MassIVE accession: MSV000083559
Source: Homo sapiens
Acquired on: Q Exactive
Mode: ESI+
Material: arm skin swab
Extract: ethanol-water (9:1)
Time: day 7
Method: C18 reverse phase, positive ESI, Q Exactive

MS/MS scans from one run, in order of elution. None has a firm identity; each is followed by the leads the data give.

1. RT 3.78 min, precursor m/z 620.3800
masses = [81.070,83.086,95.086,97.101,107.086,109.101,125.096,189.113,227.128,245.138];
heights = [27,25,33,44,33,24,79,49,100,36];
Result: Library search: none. Ranked ion formulas (unconfirmed): C34H54NO9+ 0.26. Low-mass fragments fit 109.101 C8H13+, 107.086 C8H11+, 97.101 C7H13+, 95.086 C7H11+, 83.086 C6H11+, 81.070 C6H9+.

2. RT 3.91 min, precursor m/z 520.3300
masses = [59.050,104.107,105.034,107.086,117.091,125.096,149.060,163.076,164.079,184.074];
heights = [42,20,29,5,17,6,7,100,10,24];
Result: Best ion formula, uncertain: C22H50NO12+. A better scan would help confirm this.
Peak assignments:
184.074 C9H12O4+•
163.076 C10H11O2+
149.060 C9H9O2+
117.091 C6H13O2+
107.086 C8H11+
105.034 C7H5O+
59.050 C3H7O+

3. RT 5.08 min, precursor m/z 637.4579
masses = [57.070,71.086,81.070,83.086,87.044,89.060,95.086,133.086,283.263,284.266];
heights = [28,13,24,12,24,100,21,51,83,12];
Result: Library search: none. No confident formula. Low-mass fragments fit 95.086 C7H11+, 89.060 C4H9O2+, 87.044 C4H7O2+, 83.086 C6H11+, 81.070 C6H9+, 71.086 C5H11+, 57.070 C4H9+. Often a marker: 89.060 (polyethylene glycol unit); isomers are possible.

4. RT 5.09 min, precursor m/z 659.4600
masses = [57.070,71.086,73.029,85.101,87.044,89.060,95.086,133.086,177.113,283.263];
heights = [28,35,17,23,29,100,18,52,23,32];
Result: Likely formula C32H66O13 ([M+H]+, ion C32H67O13+).
Peak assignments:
283.263 C18H35O2+
177.113 C8H17O4+
133.086 C6H13O3+
95.086 C7H11+
89.060 C4H9O2+
87.044 C4H7O2+
85.101 C6H13+
73.029 C3H5O2+
71.086 C5H11+
57.070 C4H9+
Chance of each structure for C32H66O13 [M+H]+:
CCCCCCCCOCCOCCOCCOCCOCCOCCOCCOCCOCCOCCOCCOCCO 0.44
other 0.56

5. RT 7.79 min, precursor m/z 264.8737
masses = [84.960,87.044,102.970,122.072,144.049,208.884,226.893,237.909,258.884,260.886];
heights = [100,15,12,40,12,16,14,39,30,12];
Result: Reads as inorganic or metal-containing ion. A better scan would help confirm this.
